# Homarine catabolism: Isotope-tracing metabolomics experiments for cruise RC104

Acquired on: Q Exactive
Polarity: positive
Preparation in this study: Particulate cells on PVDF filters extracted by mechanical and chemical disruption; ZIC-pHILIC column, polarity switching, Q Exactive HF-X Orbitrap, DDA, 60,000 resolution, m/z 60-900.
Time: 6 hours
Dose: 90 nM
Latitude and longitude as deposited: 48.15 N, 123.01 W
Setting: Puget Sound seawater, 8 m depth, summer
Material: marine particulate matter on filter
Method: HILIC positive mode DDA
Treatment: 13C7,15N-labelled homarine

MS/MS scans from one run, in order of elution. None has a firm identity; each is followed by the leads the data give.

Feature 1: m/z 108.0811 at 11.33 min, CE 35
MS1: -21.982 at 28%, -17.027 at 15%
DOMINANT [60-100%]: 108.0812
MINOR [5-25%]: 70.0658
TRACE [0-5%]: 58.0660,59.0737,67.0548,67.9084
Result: Ion formula probably C7H10N+.
Ranked candidates: 1-azabicyclo[3.2.1]octa-2,5-diene, C1=CN2CC=C(C1)C2 as [M+H]+ (0.28); 2-Ethyl-4,5-dimethyloxazole, CCc1nc(C)c(C)o1 as [M+H-H2O]+ (0.07); 2-methyl-1-azacyclohept-6-en-3-yne, CC1C#CCC=CN1 as [M+H]+ (0.03); something else (0.62)
Annotated peaks: 58.0660 C3H8N+ (loss of C4H2); 67.0548 C5H7+ (loss of C2H3N); 70.0658 C4H8N+ (loss of C3H2); 108.0812 C7H10N+ precursor

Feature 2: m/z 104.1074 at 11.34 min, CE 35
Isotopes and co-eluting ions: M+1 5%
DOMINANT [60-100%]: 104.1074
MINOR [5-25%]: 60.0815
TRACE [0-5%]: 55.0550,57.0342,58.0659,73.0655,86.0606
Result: Likely Choline, C[N+](C)(C)CCO or a close isomer (C5H14NO, [M]+).
Ranked candidates for C5H14NO [M]+: Choline, C[N+](C)(C)CCO (0.43); something else (0.57)
Annotated peaks: 55.0550 C4H7+ (loss of CH7NO); 57.0342 C3H5O+ (loss of C2H9N); 58.0659 C3H8N+ (loss of C2H6O); 60.0815 C3H10N+ (loss of C2H4O); 73.0655 C4H9O+ (loss of CH5N); 104.1074 C5H14NO+ precursor

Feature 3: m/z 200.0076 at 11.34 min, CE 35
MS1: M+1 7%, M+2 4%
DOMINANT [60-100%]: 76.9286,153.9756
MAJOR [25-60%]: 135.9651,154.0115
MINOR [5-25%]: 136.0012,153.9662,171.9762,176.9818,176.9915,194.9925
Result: Reads as inorganic or metal-containing ion.
